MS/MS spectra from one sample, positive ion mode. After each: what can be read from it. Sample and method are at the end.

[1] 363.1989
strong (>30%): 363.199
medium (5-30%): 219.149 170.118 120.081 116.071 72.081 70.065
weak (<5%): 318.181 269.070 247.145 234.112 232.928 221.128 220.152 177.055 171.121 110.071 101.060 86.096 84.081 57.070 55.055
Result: Fragments with one fitting formula: 170.118 C9H16NO2+, 120.081 C8H10N+, 116.071 C5H10NO2+, 110.071 C5H8N3+, 101.060 C5H9O2+, 86.096 C5H12N+, 84.081 C5H10N+, 72.081 C4H10N+, 70.065 C4H8N+, 55.055 C4H7+. Possible markers: 120.081 (phenylalanine immonium), 70.065 (proline immonium). Candidate ion formulas, none certain: C13H27N6O6+, score 0.15. Eluted at 2.6 min.

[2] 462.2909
strong (>30%): 133.086 89.060 [C4H9O2+]
medium (5-30%): 445.264 [C19H41O11+ (loss of NH3)] 177.112 [C8H17O4+] 163.097 [C7H15O4+] 119.070 [C5H11O3+] 101.060 [C5H9O2+] 87.044 [C4H7O2+] 75.044 [C3H7O2+] 57.034 [C3H5O+]
weak (<5%): 447.345 243.104 175.096 161.133 145.086 131.070 [C6H11O3+] 127.075 [C7H11O2+] 107.070 103.039 90.063 83.049 [C5H7O+] 59.050
Result: Tentatively OCCOCCOCCOCCOCCOCCOCCOCCOCCOCO or a related isomer (C19H40O11, [M+NH4]+). Estimated probability 0.51. Eluted at 2.5 min.
Structure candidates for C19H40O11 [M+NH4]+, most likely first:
OCCOCCOCCOCCOCCOCCOCCOCCOCC(O)CO (in silico) (0.08)
OCCOCCOCCOCCOCCOCCOCCOCCOCCOCO (0.03)
none of these (0.89)

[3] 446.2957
strong (>30%): 133.086 103.039 [C4H7O3+] 89.060 [C4H9O2+] 87.044 [C4H7O2+]
medium (5-30%): 191.091 [C8H15O5+] 177.112 [C8H17O4+] 175.096 [C8H15O4+] 147.065 [C6H11O4+] 131.070 [C6H11O3+]
weak (<5%): 411.222 235.117 207.123 163.096 121.086 104.042 103.075 [C5H11O2+] 59.050 [C3H7O+]
Result: C19H44NO10+; most likely C19H40O10 as [M+NH4]+. No structure assigned. Likely class: Organooxygen compounds. Estimated probability 0.80. Eluted at 2.6 min.
Structure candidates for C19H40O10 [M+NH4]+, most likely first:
nonaethylene glycol monomethyl ether, COCCOCCOCCOCCOCCOCCOCCOCCOCCO (0.30)
CC(O)COCCOCCOCCOCCOCCOCCOCCOCCO (0.03)
none of these (0.67)

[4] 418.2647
strong (>30%): 133.086 89.060 [C4H9O2+] 87.044 [C4H7O2+]
medium (5-30%): 327.201 [C14H31O8+ (loss of C3H9NO2)] 283.175 [C12H27O7+ (loss of C5H13NO3)] 227.104 177.112 [C8H17O4+] 175.096 [C8H15O4+] 131.070 [C6H11O3+] 113.060 [C6H9O2+] 103.075 [C5H11O2+] 59.050 [C3H7O+]
weak (<5%): 351.202 313.185 295.174 221.138 219.123 209.138 207.123 107.070 [C4H11O3+] 88.047 73.029
Result: C17H40NO10+; most likely C17H36O10 as [M+NH4]+. No structure assigned. Estimated probability 0.81. Eluted at 2.6 min.

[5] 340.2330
strong (>30%): 340.235 [C15H34NO7+ precursor]
medium (5-30%): 175.097 [C8H15O4+ (loss of C7H19NO3)] 133.086 131.070 [C6H11O3+] 89.060 [C4H9O2+] 87.044 [C4H7O2+] 85.029 [C4H5O2+]
weak (<5%): 313.186 295.174 [C13H27O7+ (loss of C2H7N)] 219.124 209.140 207.122 177.112 [C8H17O4+ (loss of C7H17NO3)] 167.155 147.102 [C7H15O3+ (loss of C8H19NO4)] 119.071 [C5H11O3+] 107.070 [C4H11O3+] 103.075 [C5H11O2+] 84.081 [C5H10N+] 70.065 [C4H8N+] 59.050 [C3H7O+] 58.066 [C3H8N+]
Result: Ion formula probably C15H34NO7+. This ion alone may not settle the call. Estimated probability 0.70. Eluted at 2.5 min.

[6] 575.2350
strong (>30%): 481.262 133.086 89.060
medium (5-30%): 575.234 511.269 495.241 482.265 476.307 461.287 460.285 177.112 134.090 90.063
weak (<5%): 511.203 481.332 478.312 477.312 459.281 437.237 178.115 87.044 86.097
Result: Ion formula probably C25H36N4NaO10+. This ion alone may not settle the call. Eluted at 2.6 min.

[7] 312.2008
strong (>30%): 312.201 [C13H30NO7+ precursor] 133.086 131.070 [C6H11O3+ (loss of C7H19NO4)] 89.060 [C4H9O2+] 87.044 [C4H7O2+]
medium (5-30%): 295.174 [C13H27O7+ (loss of NH3)] 219.123 [C10H19O5+ (loss of C3H11NO2)] 209.138 [C9H21O5+ (loss of C4H9NO2)] 207.123 [C9H19O5+ (loss of C4H11NO2)] 177.112 [C8H17O4+ (loss of C5H13NO3)] 175.096 119.070 [C5H11O3+ (loss of C8H19NO4)] 103.075 [C5H11O2+] 59.050 [C3H7O+]
weak (<5%): 283.175 221.138 163.097 147.102 121.086 [C5H13O3+ (loss of C8H17NO4)] 107.070
Result: C13H30NO7+; most likely C13H26O7 as [M+NH4]+. No structure assigned. Estimated probability 0.80. Eluted at 2.5 min.
Structure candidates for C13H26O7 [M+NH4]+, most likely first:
COCCOCCOCCOCCOCCC(=O)OC (0.29)
OCCOCCOCCOCCOCCOCC1CO1 (0.04)
COCCOCCOCCOCCOCCOCC=O (0.04)
none of these (0.63)

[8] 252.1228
strong (>30%): 241.038 224.031 223.028 182.081 [C9H12NO3+ (loss of C4H6O)] 165.055 [C9H9O3+ (loss of C4H9NO)] 136.076 [C8H10NO+ (loss of C5H8O3)]
medium (5-30%): 252.127 242.042 234.952 226.938 217.932 212.940 211.034 206.117 [C12H16NO2+ (loss of CH2O2)] 206.020 205.018 203.934 144.081 [C10H10N+ (loss of C3H8O4)] 123.044 [C7H7O2+ (loss of C6H11NO2)] 84.960 71.049 [C4H7O+ (loss of C9H11NO3)] 56.965
Result: [M+H]+ of C13H17NO4; best candidate, uncertain: Tyr-C4:0, CCCC(=O)NC(Cc1ccc(O)cc1)C(=O)O. Likely class: Carboxylic acids and derivatives. Estimated probability 0.52. Eluted at 2.6 min.
Structure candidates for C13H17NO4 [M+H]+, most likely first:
Tyr-C4:0, CCCC(=O)NC(Cc1ccc(O)cc1)C(=O)O (0.52)
CC(C)C(=O)NC(Cc1ccc(O)cc1)C(=O)O (0.14)
none of these (0.34)

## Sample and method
Organism: Homo sapiens
Acquired on: Q Exactive
Study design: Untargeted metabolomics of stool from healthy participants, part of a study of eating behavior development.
Extract: ethanol-water (9:1)
Material: stool
Clinical group: healthy
Method: C18 RP-UHPLC, Q Exactive, positive mode
Data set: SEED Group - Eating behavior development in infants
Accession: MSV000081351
